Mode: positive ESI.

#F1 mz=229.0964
main peaks (over 20%): 125.0702 [C6H9N2O+] / 181.0975 [C9H13N2O2+ (CH4S lost)] | other peaks (up to 20%): 126.0733 / 130.0653 [C9H8N+ (CH9NO2S lost)] / 143.0727 / 153.1017 [C8H13N2O+ (C2H4OS lost)] / 158.0968 / 168.0807 / 182.0995 / 212.0373
Result: [M+H]+ of C10H16N2O2S; a weak lead is cyclo(methionylpropyl), CSCCC1NC(=O)C2CCCN2C1=O or something close to it. It comes off at 3.3 min.
Chance of each structure for C10H16N2O2S [M+H]+: cyclo(methionylpropyl), CSCCC1NC(=O)C2CCCN2C1=O, p=0.53 | none of these, p=0.47

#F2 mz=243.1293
main peaks (over 20%): 103.0533 [C8H7+] / 120.0798 / 129.0654 [C5H9N2O2+] / 130.0493 [C5H8NO3+] / 197.1284 [C10H17N2O2+ (CH2O2 lost)] | other peaks (up to 20%): 98.0581 [C5H8NO+] / 110.0690 / 130.0653 [C9H8N+] / 152.1069 [C9H14NO+ (C2H5NO3 lost)] / 228.1012
Result: C11H19N2O4+; most likely C11H18N2O4 as [M+H]+. No structure assigned. A better scan would help confirm this. It comes off at 3.3 min.

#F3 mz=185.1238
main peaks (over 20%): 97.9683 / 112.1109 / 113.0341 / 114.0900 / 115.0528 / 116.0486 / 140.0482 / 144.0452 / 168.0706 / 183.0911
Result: Small ions: 112.1109 C7H14N+. No formula scored well. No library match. It comes off at 3.3 min.

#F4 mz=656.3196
main peaks (over 20%): 157.0970 [C7H13N2O2+] / 185.0923 [C8H13N2O3+] / 227.1033 / 314.1715 / 411.1879 / 472.2399 / 524.2706 / 569.2935 [C25H41N6O9+ (C3H5NO2 lost)] / 656.3243 [C28H46N7O11+ (precursor)] | other peaks (up to 20%): 244.0927
Result: [M+H]+ of C28H45N7O11; a weak lead is CCC(C)C(NC(=O)C(CCC(=O)O)NC(=O)C1CCCN1C(=O)C1CCCN1C(=O)C(N)CO)C(=O)NC(CC(N)=O)C(=O)O or something close to it. Class: Polypeptides. It comes off at 3.4 min.
Chance of each structure for C28H45N7O11 [M+H]+: CCC(C)C(NC(=O)C(CCC(=O)O)NC(=O)C1CCCN1C(=O)C1CCCN1C(=O)C(N)CO)C(=O)NC(CC(N)=O)C(=O)O, p=0.20 | none of these, p=0.80

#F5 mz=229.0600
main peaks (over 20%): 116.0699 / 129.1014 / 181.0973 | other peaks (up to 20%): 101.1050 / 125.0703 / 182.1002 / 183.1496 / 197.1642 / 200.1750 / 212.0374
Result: Tentative formulas, best first: C9H13N2O3S+ (68% of fragment height). The first would be C9H12N2O3S as [M+H]+. Under C9H13N2O3S+: fragments: 212.0374 C9H10NO3S+, 181.0973 C9H13N2O2+, 129.1014 C6H13N2O+, 125.0703 C6H9N2O+, 116.0699 C5H10NO2+. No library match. It comes off at 3.5 min.

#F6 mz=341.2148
main peaks (over 20%): 120.0799 / 129.1010 [C6H13N2O+] / 169.1338 [C9H17N2O+] / 180.0765 [C8H10N3O2+] / 197.1284 [C10H17N2O2+] / 226.1184 [C10H16N3O3+] / 244.1291 / 244.1656 [C11H22N3O3+ (C5H7NO lost)] / 258.1456 / 285.1766 [C14H25N2O4+ (C2H4N2 lost)]
Result: C16H29N4O4+; most likely C16H28N4O4 as [M+H]+. No structure assigned. A better scan would help confirm this. It comes off at 3.6 min.
Chance of each structure for C16H28N4O4 [M+H]+: Pro-Lys-Pro, NCCCCC(NC(=O)C1CCCN1)C(=O)N1CCCC1C(=O)O, p=0.32 | prolylprolyllysine, NCCCCC(NC(=O)C1CCCN1C(=O)C1CCCN1)C(=O)O, p=0.04 | none of these, p=0.64

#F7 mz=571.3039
main peaks (over 20%): 120.0799 / 217.1336 [C13H17N2O+] / 226.1188 / 230.1136 / 245.1283 / 331.1613 / 428.2143 | other peaks (up to 20%): 126.0544 [C6H8NO2+] / 215.1389 [C10H19N2O3+] / 243.1342
Result: C25H43N6O9+; most likely C25H42N6O9 as [M+H]+. No structure assigned. A better scan would help confirm this. It comes off at 3.6 min.
Chance of each structure for C25H42N6O9 [M+H]+: CCC(C)C(NC(=O)C(N)CCC(=O)O)C(=O)NC(C(=O)N1CCCC1C(=O)NC(CC(N)=O)C(=O)O)C(C)C, p=0.11 | none of these, p=0.89

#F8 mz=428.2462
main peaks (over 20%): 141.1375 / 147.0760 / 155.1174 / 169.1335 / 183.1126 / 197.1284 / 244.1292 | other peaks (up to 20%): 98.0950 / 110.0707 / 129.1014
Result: Small ions: 141.1375 C8H17N2+, 98.0950 C6H12N+. Tentative formulas, best first: C19H34N5O6+ (93% of fragment height). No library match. It comes off at 3.7 min.

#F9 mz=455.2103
main peaks (over 20%): 129.1012 [C6H13N2O+] / 169.1333 [C9H17N2O+] / 183.1491 [C10H19N2O+] / 197.1286 [C10H17N2O2+] / 211.1441 [C11H19N2O2+] / 229.1544 [C11H21N2O3+] / 244.1295 / 341.2175 [C16H29N4O4+] / 358.1963 [C16H28N3O6+ (C4H3NO2 lost)] / 372.2236
Result: C20H31N4O8+; most likely C20H30N4O8 as [M+H]+. No structure assigned. A better scan would help confirm this. It comes off at 3.7 min.
Chance of each structure for C20H30N4O8 [M+H]+: CC(C)C(NC(=O)C1CCCN1C(=O)C(CCC(=O)O)NC(=O)C1CCC(=O)N1)C(=O)O (in silico), p=0.13 | none of these, p=0.87

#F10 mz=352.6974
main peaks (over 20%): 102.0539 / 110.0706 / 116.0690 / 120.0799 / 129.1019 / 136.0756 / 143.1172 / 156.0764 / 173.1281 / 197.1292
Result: Small ions: 116.0690 C5H10NO2+, 102.0539 C4H8NO2+. No formula scored well. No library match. It comes off at 3.7 min.

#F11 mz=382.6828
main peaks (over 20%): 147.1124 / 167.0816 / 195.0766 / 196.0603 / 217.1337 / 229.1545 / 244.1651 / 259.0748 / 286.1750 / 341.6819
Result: No formula scored well. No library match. It comes off at 3.7 min.

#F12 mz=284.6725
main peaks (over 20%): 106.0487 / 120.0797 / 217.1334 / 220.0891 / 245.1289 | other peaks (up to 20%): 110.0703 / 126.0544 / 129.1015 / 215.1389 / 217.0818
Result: No formula scored well. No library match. It comes off at 3.7 min.

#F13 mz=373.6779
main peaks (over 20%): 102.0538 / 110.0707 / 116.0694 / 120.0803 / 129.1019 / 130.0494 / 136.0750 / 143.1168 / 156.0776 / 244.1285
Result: Small ions: 116.0694 C5H10NO2+, 102.0538 C4H8NO2+. No formula scored well. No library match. It comes off at 3.8 min.

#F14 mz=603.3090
main peaks (over 20%): 244.1292 / 331.1612 / 603.3129 [C29H43N6O8+ (precursor)] | other peaks (up to 20%): 136.0751 [C8H10NO+] / 147.0756 [C5H11N2O3+] / 169.1334 [C9H17N2O+] / 197.1284 [C10H17N2O2+] / 245.1316 / 261.1234 / 407.1925
Result: C29H43N6O8+; most likely C29H42N6O8 as [M+H]+. No structure assigned. It comes off at 3.8 min.
Chance of each structure for C29H42N6O8 [M+H]+: CC(C)C(N)C(=O)N1CCCC1C(=O)NC(Cc1ccc(O)cc1)C(=O)N1CCCC1C(=O)NC(CCC(N)=O)C(=O)O, p=0.43 | none of these, p=0.57

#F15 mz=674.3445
main peaks (over 20%): 244.1292 / 504.2453 | other peaks (up to 20%): 147.0759 [C5H11N2O3+] / 227.1023 / 233.1281 [C13H17N2O2+] / 245.1321 / 261.1239 / 268.1646 [C13H22N3O3+] / 505.2480 / 674.3486 [C32H48N7O9+ (precursor)]
Result: [M+H]+ of C32H47N7O9; a weak lead is CC(N)C(=O)NC(C(=O)N1CCCC1C(=O)NC(Cc1ccc(O)cc1)C(=O)N1CCCC1C(=O)NC(CCC(N)=O)C(=O)O)C(C)C or something close to it. It comes off at 3.8 min.
Chance of each structure for C32H47N7O9 [M+H]+: CC(N)C(=O)NC(C(=O)N1CCCC1C(=O)NC(Cc1ccc(O)cc1)C(=O)N1CCCC1C(=O)NC(CCC(N)=O)C(=O)O)C(C)C, p=0.51 | none of these, p=0.49

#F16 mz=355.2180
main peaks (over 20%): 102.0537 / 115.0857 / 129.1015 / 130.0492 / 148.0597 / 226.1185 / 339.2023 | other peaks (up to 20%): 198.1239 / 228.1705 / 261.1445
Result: Small ions: 115.0857 C5H11N2O+, 102.0537 C4H8NO2+. No formula scored well. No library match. It comes off at 3.8 min.

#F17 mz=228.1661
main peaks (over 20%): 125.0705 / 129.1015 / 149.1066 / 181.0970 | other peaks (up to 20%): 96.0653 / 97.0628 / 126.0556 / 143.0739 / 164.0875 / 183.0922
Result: No formula scored well. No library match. It comes off at 3.9 min.

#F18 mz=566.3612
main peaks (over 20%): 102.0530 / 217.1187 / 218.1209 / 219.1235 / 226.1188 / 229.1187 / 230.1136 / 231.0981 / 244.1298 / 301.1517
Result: Small ions: 102.0530 C4H8NO2+. No formula scored well. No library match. It comes off at 3.9 min.

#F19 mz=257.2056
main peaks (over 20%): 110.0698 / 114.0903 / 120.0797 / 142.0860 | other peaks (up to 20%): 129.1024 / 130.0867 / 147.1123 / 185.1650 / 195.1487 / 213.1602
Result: No formula scored well. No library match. It comes off at 3.9 min.

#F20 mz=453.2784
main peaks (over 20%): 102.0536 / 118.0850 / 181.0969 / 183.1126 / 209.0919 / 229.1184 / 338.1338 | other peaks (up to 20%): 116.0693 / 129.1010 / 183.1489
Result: Small ions: 118.0850 C5H12NO2+, 116.0693 C5H10NO2+, 102.0536 C4H8NO2+. Tentative formulas, best first: C20H41N2O9+ (94% of fragment height). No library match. It comes off at 3.9 min.

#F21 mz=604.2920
main peaks (over 20%): 136.0750 [C8H10NO+] / 169.1335 [C9H17N2O+] / 197.1284 [C10H17N2O2+] / 227.1027 / 233.1284 / 261.1233 / 326.1711 / 360.1916 / 489.2345 [C24H33N4O7+] / 604.2969 [C29H42N5O9+ (precursor)]
Result: [M+H]+ of C29H41N5O9; probably beta-casochemotide-1, CC(C)C(NC(=O)C1CCCN1C(=O)C(N)Cc1ccc(O)cc1)C(=O)NC(CCC(=O)O)C(=O)N1CCCC1C(=O)O or a near isomer. Class: Polypeptides. It comes off at 4.0 min.
Chance of each structure for C29H41N5O9 [M+H]+: beta-casochemotide-1, CC(C)C(NC(=O)C1CCCN1C(=O)C(N)Cc1ccc(O)cc1)C(=O)NC(CCC(=O)O)C(=O)N1CCCC1C(=O)O, p=0.74 | none of these, p=0.26

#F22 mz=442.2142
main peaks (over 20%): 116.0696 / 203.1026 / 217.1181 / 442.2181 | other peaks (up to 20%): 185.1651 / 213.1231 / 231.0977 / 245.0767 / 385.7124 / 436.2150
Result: Small ions: 116.0696 C5H10NO2+. Tentative formulas, best first: C24H32N3O3S+ (82% of fragment height). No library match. It comes off at 4.0 min.

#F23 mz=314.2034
main peaks (over 20%): 98.0953 [C6H12N+] / 112.1110 [C7H14N+] / 120.0802 / 155.1171 [C8H15N2O+] / 169.1334 [C9H17N2O+] / 183.1491 [C10H19N2O+] / 201.1233 [C9H17N2O3+] | other peaks (up to 20%): 110.0704 [C5H8N3+] / 129.1015 [C6H13N2O+] / 197.1284 [C10H17N2O2+]
Result: Tentative composition C15H28N3O4+. It comes off at 4.0 min.

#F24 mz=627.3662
main peaks (over 20%): 169.1336 [C9H17N2O+] / 183.1490 [C10H19N2O+] / 197.1284 [C10H17N2O2+] / 211.1439 [C11H19N2O2+] / 217.1181 / 310.2125 / 312.1916 / 318.1661 / 411.2600 / 627.3701 [C29H51N6O9+ (precursor)]
Result: [M+H]+ of C29H50N6O9; a weak lead is CCC(C)C(NC(=O)C1CCCN1C(=O)C(N)C(C)C)C(=O)NC(C(=O)N1CCCC1C(=O)NC(C(=O)O)C(C)O)C(C)O or something close to it. Class: Polypeptides. It comes off at 4.0 min.
Chance of each structure for C29H50N6O9 [M+H]+: CCC(C)C(NC(=O)C1CCCN1C(=O)C(N)C(C)C)C(=O)NC(C(=O)N1CCCC1C(=O)NC(C(=O)O)C(C)O)C(C)O, p=0.38 | CC(C)CC(NC(=O)C1CCCN1C(=O)C(N)C(C)C)C(=O)NC(C(=O)N1CCCC1C(=O)NC(C(=O)O)C(C)O)C(C)O (in silico), p=0.04 | none of these, p=0.58

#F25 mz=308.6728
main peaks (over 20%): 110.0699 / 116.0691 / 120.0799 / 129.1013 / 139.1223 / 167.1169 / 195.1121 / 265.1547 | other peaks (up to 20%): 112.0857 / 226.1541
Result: No formula scored well. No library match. It comes off at 4.0 min.

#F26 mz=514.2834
main peaks (over 20%): 155.0808 [C7H11N2O2+] / 213.1231 [C10H17N2O3+] / 214.1266 / 284.1240 [C12H18N3O5+] / 415.2186 [C18H31N4O7+ (C5H9NO lost)] / 514.2869 [C23H40N5O8+ (precursor)] | other peaks (up to 20%): 169.1335 [C9H17N2O+] / 171.1491 [C9H19N2O+] / 197.1283 [C10H17N2O2+] / 199.1436 [C10H19N2O2+]
Result: C23H40N5O8+; most likely C23H39N5O8 as [M+H]+. No structure assigned. It comes off at 4.1 min.

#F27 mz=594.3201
main peaks (over 20%): 155.0805 [C7H11N2O2+] / 183.1487 [C10H19N2O+] / 227.1387 [C11H19N2O3+] / 230.1139 / 583.8171 / 584.3188 / 584.8206 / 585.3224 / 594.3240 [C27H44N7O8+ (precursor)] | other peaks (up to 20%): 337.2233
Result: Ion formula C27H44N7O8+; adduct and structure open. A better scan would help confirm this. It comes off at 4.1 min.

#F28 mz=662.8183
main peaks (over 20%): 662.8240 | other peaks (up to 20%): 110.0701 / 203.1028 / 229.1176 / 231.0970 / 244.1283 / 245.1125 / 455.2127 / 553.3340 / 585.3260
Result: No formula scored well. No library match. It comes off at 4.1 min.

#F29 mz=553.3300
main peaks (over 20%): 211.1439 [C11H19N2O2+] / 244.1289 / 553.3336 [C26H45N6O7+ (precursor)] | other peaks (up to 20%): 147.0757 [C5H11N2O3+] / 169.1336 / 183.1490 [C10H19N2O+] / 227.1026 / 245.1321 / 310.2122 / 343.1975
Result: [M+H]+ of C26H44N6O7; a weak lead is CC(C)CC(N)C(=O)N1CCCC1C(=O)NC(C(=O)N1CCCC1C(=O)NC(CCC(N)=O)C(=O)O)C(C)C or something close to it. It comes off at 4.1 min.
Chance of each structure for C26H44N6O7 [M+H]+: CC(C)CC(N)C(=O)N1CCCC1C(=O)NC(C(=O)N1CCCC1C(=O)NC(CCC(N)=O)C(=O)O)C(C)C, p=0.54 | CCC(C)C(N)C(=O)N1CCCC1C(=O)NC(C(=O)N1CCCC1C(=O)NC(CCC(N)=O)C(=O)O)C(C)C (in silico), p=0.07 | none of these, p=0.39

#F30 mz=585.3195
main peaks (over 20%): 101.0696 [C4H9N2O+] / 197.1284 [C10H17N2O2+] / 226.1184 [C10H16N3O3+] / 486.2552 [C21H36N5O8+ (C5H9NO lost)] / 585.3234 [C26H45N6O9+ (precursor)] | other peaks (up to 20%): 148.0597 / 169.1335 [C9H17N2O+] / 198.1243 / 325.1867 / 339.2023
Result: [M+H]+ of C26H44N6O9; a weak lead is CC(C)CC(NC(=O)C(CCC(N)=O)NC(=O)C1CCCN1C(=O)C(N)C(C)C)C(=O)NC(CCC(=O)O)C(=O)O or something close to it. Class: Polypeptides. It comes off at 4.1 min.
Chance of each structure for C26H44N6O9 [M+H]+: CC(C)CC(NC(=O)C(CCC(N)=O)NC(=O)C1CCCN1C(=O)C(N)C(C)C)C(=O)NC(CCC(=O)O)C(=O)O, p=0.22 | CCC(C)C(NC(=O)C(CCC(N)=O)NC(=O)C1CCCN1C(=O)C(N)C(C)C)C(=O)NC(CCC(=O)O)C(=O)O (in silico), p=0.04 | none of these, p=0.74

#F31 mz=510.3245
main peaks (over 20%): 199.1442 [C10H19N2O2+] / 213.1232 [C10H17N2O3+] | other peaks (up to 20%): 116.0696 [C5H10NO2+] / 171.1493 [C9H19N2O+] / 197.1288 [C10H17N2O2+] / 214.1263 / 226.1185 / 284.1239 / 312.1921 [C15H26N3O4+] / 415.2188
Result: [M+H]+ of C25H43N5O6; probably CC(C)C(N)C(=O)NC(C(=O)NC(C(=O)N1CCCC1C(=O)N1CCCC1C(=O)O)C(C)C)C(C)C or a near isomer. Class: Polypeptides. It comes off at 4.2 min.
Chance of each structure for C25H43N5O6 [M+H]+: CC(C)C(N)C(=O)NC(C(=O)NC(C(=O)N1CCCC1C(=O)N1CCCC1C(=O)O)C(C)C)C(C)C, p=0.78 | none of these, p=0.22

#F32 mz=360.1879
main peaks (over 20%): 116.0697 [C5H10NO2+] / 120.0797 / 217.1331 [C13H17N2O+] / 245.1288 [C14H17N2O2+] / 263.1387 [C14H19N2O3+ (C5H7NO lost)] | other peaks (up to 20%): 121.0823 / 130.0491 [C5H8NO3+] / 211.1432 [C11H19N2O2+] / 218.1371 / 244.1290
Result: [M+H]+ of C19H25N3O4; a weak lead is Pro-Phe-Pro, O=C(NC(Cc1ccccc1)C(=O)N1CCCC1C(=O)O)C1CCCN1 or something close to it. Class: Polypeptides. It comes off at 4.2 min.
Chance of each structure for C19H25N3O4 [M+H]+: Pro-Phe-Pro, O=C(NC(Cc1ccccc1)C(=O)N1CCCC1C(=O)O)C1CCCN1, p=0.34 | Phe-Pro-Pro, NC(Cc1ccccc1)C(=O)N1CCCC1C(=O)N1CCCC1C(=O)O, p=0.08 | none of these, p=0.58

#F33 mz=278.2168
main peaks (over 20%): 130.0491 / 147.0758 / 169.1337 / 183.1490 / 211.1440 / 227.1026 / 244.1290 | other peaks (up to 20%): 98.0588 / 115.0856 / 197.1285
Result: Small ions: 115.0856 C5H11N2O+. No formula scored well. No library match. It comes off at 4.2 min.

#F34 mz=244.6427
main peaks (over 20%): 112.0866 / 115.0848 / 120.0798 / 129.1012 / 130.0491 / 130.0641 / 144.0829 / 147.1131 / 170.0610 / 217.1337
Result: No formula scored well. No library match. It comes off at 4.3 min.

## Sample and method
Organism: Photorhabdus or Xenorhabdus
Mass spectrometer: impact
Preparation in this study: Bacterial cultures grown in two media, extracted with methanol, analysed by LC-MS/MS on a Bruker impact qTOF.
Extract: methanol
Method: Bruker impact qTOF LC-MS/MS
Material: bacterial culture extract
Data set: PhotoXeno Thai screen
